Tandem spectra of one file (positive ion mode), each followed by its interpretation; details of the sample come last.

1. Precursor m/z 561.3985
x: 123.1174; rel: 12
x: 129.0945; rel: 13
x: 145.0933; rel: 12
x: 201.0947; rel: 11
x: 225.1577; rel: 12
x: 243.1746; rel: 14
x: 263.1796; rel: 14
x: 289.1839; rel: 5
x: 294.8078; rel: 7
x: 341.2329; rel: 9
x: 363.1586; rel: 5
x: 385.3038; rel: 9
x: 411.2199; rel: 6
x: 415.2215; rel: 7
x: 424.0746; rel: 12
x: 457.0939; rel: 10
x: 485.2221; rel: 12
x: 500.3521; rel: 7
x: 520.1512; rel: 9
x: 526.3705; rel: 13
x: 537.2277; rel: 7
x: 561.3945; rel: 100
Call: Tentative composition C28H58NaO9+. This ion alone may not settle the call. Eluted at 391 s.

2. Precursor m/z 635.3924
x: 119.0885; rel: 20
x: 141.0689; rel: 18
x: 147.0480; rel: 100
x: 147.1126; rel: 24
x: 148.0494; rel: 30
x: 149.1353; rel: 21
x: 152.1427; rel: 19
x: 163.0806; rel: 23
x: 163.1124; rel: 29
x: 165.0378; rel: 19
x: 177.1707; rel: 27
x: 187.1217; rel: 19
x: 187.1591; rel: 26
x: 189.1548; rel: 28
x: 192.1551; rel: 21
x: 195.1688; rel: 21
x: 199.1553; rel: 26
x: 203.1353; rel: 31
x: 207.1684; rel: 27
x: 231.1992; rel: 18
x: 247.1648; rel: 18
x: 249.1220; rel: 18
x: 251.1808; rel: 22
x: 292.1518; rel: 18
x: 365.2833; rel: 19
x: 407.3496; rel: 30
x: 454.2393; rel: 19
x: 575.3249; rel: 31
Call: Low-mass fragments fit 163.1124 C11H15O+, 152.1427 C10H18N+. Eluted at 373 s.

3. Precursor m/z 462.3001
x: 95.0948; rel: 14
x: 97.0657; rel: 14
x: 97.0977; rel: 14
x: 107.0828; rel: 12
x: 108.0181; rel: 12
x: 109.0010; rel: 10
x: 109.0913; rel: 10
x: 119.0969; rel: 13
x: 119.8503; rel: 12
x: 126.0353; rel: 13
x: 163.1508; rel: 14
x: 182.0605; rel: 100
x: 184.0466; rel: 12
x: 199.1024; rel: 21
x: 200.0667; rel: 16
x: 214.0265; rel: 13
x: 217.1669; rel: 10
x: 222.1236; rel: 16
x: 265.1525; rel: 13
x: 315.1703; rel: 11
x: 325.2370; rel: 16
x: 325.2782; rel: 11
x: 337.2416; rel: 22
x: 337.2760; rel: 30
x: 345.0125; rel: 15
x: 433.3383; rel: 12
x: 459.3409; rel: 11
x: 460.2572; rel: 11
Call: Low-mass fragments fit 108.0181 C4H2N3O+, 97.0657 C6H9O+. Eluted at 347 s.

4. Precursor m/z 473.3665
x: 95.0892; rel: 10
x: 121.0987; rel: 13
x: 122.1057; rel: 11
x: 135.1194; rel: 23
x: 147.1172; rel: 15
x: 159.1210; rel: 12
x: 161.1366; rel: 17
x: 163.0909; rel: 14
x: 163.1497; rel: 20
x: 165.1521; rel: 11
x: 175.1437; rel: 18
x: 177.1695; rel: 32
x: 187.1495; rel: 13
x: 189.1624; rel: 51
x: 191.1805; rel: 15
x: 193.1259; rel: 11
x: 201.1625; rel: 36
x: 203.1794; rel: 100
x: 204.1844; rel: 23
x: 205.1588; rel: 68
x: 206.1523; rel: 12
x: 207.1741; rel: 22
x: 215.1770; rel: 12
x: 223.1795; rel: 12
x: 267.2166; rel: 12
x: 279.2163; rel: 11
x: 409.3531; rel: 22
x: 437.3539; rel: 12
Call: Neutral losses: CH2O2 + H2O to 409.3531. Low-mass fragments fit 147.1172 C11H15+. Eluted at 374 s.

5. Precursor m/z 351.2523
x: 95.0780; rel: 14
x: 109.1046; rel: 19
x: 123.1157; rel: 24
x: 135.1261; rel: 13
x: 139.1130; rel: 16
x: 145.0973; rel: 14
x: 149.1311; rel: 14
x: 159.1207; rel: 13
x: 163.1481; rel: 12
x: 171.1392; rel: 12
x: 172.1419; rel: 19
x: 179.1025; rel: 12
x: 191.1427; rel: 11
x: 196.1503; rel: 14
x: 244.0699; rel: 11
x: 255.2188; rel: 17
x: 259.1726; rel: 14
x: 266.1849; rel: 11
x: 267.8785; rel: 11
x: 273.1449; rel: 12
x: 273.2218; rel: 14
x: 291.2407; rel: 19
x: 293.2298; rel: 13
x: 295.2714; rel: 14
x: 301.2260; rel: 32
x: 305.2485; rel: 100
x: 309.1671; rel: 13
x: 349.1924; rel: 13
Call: The ion is C21H35O4+. Some main peaks are unassigned, so the spectrum may be mixed. Eluted at 389 s.

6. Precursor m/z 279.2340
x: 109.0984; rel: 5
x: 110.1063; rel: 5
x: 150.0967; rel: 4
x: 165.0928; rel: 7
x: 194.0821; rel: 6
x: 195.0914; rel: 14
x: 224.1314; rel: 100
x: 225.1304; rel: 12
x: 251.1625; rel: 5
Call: The ion is C18H31O2+. This scan alone may not settle the call. Some main peaks are unassigned, so the spectrum may be mixed. Eluted at 360 s.

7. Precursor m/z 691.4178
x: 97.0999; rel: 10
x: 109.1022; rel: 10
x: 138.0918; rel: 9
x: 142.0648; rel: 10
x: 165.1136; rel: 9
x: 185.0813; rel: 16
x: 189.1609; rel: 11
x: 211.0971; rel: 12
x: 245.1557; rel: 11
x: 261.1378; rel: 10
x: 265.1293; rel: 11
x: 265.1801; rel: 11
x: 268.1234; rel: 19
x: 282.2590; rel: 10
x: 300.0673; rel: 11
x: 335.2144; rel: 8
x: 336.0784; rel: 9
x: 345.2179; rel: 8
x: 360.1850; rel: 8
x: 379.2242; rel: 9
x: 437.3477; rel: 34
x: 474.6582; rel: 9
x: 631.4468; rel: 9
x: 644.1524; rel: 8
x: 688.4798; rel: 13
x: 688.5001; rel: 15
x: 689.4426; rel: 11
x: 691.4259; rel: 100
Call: Low-mass fragments fit 142.0648 C10H8N+, 138.0918 C8H12NO+, 109.1022 C8H13+, 97.0999 C7H13+. Eluted at 487 s.

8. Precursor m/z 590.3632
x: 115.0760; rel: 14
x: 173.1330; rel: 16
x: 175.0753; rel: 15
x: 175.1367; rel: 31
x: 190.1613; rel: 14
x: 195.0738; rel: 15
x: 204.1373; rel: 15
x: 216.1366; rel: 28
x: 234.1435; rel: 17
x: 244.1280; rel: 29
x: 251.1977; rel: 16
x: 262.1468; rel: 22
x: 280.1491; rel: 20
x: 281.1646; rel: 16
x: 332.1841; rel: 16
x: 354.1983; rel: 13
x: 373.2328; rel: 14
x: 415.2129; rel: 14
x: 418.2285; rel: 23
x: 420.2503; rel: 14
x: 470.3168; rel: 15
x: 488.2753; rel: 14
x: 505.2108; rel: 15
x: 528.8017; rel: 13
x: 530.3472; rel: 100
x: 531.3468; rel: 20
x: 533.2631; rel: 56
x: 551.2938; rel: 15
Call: Low-mass fragments fit 173.1330 C13H17+, 115.0760 C6H11O2+. Eluted at 460 s.

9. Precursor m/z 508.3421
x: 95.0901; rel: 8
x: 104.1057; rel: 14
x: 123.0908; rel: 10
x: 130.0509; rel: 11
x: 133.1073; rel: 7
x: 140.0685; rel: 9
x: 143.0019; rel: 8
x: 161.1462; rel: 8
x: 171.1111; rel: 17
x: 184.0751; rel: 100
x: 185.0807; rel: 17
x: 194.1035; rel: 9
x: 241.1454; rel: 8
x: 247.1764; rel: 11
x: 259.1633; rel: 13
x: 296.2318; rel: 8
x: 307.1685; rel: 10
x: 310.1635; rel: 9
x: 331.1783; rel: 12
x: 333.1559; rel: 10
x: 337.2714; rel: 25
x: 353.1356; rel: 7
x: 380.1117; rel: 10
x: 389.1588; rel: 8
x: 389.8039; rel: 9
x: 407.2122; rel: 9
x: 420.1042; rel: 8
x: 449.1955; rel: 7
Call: Low-mass fragments fit 104.1057 C5H14NO+. Eluted at 355 s.

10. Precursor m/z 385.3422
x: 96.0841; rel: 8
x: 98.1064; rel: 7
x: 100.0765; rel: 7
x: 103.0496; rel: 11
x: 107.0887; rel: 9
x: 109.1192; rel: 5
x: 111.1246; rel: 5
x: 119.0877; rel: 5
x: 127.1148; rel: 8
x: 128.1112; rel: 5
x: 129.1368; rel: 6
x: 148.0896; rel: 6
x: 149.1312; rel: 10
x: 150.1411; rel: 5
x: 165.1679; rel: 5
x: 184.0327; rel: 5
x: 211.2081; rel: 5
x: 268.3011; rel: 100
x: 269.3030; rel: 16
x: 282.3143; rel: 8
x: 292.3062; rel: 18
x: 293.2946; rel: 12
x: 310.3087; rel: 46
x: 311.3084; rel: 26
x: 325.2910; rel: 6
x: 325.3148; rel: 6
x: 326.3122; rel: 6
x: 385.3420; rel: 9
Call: Neutral losses: C2H5NO2 to 310.3087. Low-mass fragments fit 100.0765 C5H10NO+. Ranked ion formulas (unconfirmed): C22H45N2O3+ 0.37. Eluted at 397 s.

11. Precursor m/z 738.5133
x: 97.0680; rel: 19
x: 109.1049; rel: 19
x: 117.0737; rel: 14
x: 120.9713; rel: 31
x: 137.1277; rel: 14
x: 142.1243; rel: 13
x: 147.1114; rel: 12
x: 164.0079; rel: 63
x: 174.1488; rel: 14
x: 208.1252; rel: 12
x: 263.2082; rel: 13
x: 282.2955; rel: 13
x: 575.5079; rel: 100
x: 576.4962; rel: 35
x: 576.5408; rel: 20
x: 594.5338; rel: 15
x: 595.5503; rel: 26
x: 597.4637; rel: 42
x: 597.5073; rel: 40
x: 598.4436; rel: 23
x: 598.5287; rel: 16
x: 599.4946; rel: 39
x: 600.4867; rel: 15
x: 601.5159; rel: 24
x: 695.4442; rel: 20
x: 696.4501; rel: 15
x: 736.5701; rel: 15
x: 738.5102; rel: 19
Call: Low-mass fragments fit 147.1114 C6H15N2O2+. Eluted at 468 s.

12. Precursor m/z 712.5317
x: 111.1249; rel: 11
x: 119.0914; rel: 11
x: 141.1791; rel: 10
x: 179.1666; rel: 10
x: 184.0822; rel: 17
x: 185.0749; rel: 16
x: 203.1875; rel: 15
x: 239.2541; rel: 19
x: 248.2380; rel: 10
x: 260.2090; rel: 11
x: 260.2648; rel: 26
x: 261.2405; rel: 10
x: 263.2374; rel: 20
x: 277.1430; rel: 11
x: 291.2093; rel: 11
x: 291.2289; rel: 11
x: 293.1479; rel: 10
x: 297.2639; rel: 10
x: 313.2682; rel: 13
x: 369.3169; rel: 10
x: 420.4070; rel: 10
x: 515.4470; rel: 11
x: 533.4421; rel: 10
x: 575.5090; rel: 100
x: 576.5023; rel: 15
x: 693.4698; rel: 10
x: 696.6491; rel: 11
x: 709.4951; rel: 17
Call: Tentative composition C40H74NO9+. This scan alone may not settle the call. Eluted at 461 s.
Peak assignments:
  576.5023 C36H66NO4+ (C4H8O5 lost)
  533.4421 C30H61O7+ (C10H13NO2 lost)
  515.4470 C34H59O3+ (C6H15NO6 lost)
  369.3169 C26H41O+
  291.2289 C19H31O2+
  291.2093 C22H27+
  277.1430 C16H21O4+
  263.2374 C18H31O+
  261.2405 C15H33O3+
  248.2380 C17H30N+
  184.0822 C5H14NO6+

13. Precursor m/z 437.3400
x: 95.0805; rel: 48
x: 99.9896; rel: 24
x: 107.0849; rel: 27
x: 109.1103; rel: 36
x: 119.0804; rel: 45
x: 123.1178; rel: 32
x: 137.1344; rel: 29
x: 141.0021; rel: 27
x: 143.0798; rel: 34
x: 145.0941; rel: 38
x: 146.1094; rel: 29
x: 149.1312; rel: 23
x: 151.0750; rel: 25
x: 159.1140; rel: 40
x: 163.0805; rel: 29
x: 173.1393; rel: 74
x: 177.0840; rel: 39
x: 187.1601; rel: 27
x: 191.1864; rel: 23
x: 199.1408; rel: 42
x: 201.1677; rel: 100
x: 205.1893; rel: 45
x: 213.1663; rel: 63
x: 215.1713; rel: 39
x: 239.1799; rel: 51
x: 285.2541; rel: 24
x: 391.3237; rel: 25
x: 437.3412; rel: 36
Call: Tentative composition C30H45O2+. Some main peaks are unassigned, so the spectrum may be mixed. Eluted at 372 s.

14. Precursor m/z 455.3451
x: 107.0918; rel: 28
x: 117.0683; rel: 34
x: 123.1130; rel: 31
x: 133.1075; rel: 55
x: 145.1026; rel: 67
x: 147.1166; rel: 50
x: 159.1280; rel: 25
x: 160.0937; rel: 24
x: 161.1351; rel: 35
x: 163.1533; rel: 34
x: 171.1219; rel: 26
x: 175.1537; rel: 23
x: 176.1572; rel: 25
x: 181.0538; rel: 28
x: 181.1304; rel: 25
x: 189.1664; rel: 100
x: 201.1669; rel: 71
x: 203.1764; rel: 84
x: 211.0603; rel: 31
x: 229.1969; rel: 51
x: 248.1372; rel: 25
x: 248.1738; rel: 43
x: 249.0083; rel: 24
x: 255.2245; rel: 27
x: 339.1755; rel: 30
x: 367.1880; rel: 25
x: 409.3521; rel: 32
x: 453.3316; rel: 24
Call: Low-mass fragments fit 147.1166 C11H15+. Eluted at 402 s.

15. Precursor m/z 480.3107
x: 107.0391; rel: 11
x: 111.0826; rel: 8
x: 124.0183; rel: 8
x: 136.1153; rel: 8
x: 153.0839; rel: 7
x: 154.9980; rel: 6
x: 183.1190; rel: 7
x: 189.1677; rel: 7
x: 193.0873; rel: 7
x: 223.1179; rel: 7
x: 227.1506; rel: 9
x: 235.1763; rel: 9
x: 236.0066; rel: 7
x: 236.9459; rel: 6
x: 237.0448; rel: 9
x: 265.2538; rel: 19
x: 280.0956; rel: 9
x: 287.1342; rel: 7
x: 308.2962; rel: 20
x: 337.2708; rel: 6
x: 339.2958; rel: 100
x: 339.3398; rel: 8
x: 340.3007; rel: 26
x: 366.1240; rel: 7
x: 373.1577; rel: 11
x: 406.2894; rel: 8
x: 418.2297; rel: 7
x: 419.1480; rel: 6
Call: Tentative composition C23H47NO7P+. Eluted at 368 s.

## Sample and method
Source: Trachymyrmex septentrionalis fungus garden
Acquired on: maXis
Material: fungus garden
Extract: DCM:MeOH 2:1
Method: C18 UHPLC, maXis Q-TOF ESI
Study: 20180213 NSF FGA metadata MassIVE
MassIVE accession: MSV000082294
